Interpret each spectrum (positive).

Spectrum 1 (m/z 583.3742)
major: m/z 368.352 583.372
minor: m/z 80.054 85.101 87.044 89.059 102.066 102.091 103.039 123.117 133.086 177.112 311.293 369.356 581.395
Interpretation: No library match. No confident formula. Low-mass fragments fit 123.117 C9H15+, 103.039 C4H7O3+, 89.059 C4H9O2+, 87.044 C4H7O2+, 85.101 C6H13+. Possible markers: 89.059 (polyethylene glycol unit). Retention time: 1015 s.

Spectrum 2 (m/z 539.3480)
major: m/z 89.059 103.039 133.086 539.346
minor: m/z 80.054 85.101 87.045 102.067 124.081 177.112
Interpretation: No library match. No confident formula. Low-mass fragments fit 103.039 C4H7O3+, 89.059 C4H9O2+, 87.045 C4H7O2+, 85.101 C6H13+. Possible markers: 89.059 (polyethylene glycol unit). Retention time: 1020 s.

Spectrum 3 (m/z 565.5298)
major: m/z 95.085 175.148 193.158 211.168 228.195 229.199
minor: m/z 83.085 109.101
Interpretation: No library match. Ranked ion formulas (unconfirmed): C35H69N2O3+, score 0.76. If right, neutral C35H68N2O3, [M+H]+. Assuming C35H69N2O3+: peaks explained: 228.195 C13H26NO2+, 211.168 C13H23O2+, 193.158 C13H21O+, 175.148 C13H19+, 109.101 C8H13+, 95.085 C7H11+, 83.085 C6H11+. Retention time: 1066 s.

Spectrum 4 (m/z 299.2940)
major: m/z 103.075 [C5H11O2+] 299.294 [C19H39O2+ (precursor)]
minor: m/z 83.085 [C6H11+] 117.091 [C6H13O2+]
Interpretation: Likely formula C19H38O2 ([M+H]+, ion C19H39O2+). (p = 0.85). Retention time: 1149 s.
Possible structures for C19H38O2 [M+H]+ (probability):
- Methyl stearate, CCCCCCCCCCCCCCCCCC(=O)OC: 0.11
- other: 0.89

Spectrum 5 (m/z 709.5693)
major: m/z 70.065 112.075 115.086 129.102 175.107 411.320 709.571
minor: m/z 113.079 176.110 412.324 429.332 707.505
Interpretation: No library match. No confident formula. Low-mass fragments fit 115.086 C5H11N2O+, 70.065 C4H8N+. Possible markers: 70.065 (proline immonium). Retention time: 1170 s.

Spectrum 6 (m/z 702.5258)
major: m/z 136.036 [C5H7NNaO2+] 335.255 372.250 684.517 [C40H71NNaO6+ (loss of H2O)] 702.526 [C40H73NNaO7+ (precursor)]
minor: m/z 101.071 137.040 390.261 685.520
Interpretation: Best ion formula, uncertain: C40H73NNaO7+. This ion alone may not settle the call. (p = 0.54). Retention time: 1225 s.

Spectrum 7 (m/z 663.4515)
major: m/z 115.086 383.141 [C22H24O4P+] 439.204 [C26H32O4P+] 440.208 495.267 [C30H40O4P+] 496.271 551.329 [C34H48O4P+] 607.391 [C38H56O4P+ (loss of C4H8)] 608.393 663.453 [C42H64O4P+ (precursor)]
minor: m/z 70.065 116.070 137.070 195.003 237.220 [C16H29O+] 352.286 384.147
Interpretation: [M+H]+ of C42H63O4P, probably Tris(2,4-di-tert-butylphenyl)phosphate, CC(C)(C)c1ccc(OP(=O)(Oc2ccc(C(C)(C)C)cc2C(C)(C)C)Oc2ccc(C(C)(C)C)cc2C(C)(C)C)c(C(C)(C)C)c1. Likely class: Organic phosphoric acids and derivatives. (p = 0.81). Retention time: 1336 s.
Possible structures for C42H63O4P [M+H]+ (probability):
- Tris(2,4-di-tert-butylphenyl)phosphate, CC(C)(C)c1ccc(OP(=O)(Oc2ccc(C(C)(C)C)cc2C(C)(C)C)Oc2ccc(C(C)(C)C)cc2C(C)(C)C)c(C(C)(C)C)c1: 0.81
- other: 0.19

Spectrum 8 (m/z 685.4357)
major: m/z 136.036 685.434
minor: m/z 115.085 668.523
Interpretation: Best ion formula, uncertain: C42H63NaO4P+. This ion alone may not settle the call. Retention time: 1350 s.

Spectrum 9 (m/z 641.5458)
major: m/z 70.065 [C4H8N+] 115.086 [C5H11N2O+] 116.070 [C5H10NO2+] 133.097 [C5H13N2O2+] 352.286 641.545 [C37H73N2O6+ (precursor)]
minor: m/z 116.089 159.077 [C6H11N2O3+] 237.220 [C16H29O+] 467.372 [C28H51O5+]
Interpretation: Likely formula C37H72N2O6 ([M+H]+, ion C37H73N2O6+). Likely class: Carboxylic acids and derivatives. (p = 0.84). Retention time: 1353 s.

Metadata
Organism: Burkholderia cenocepacia
Instrument: impact II
Sample metadata: genotype: wild type; medium: M9 minimal medium; extract: ethyl acetate; strain: J2315; method: positive mode, impact II
Project: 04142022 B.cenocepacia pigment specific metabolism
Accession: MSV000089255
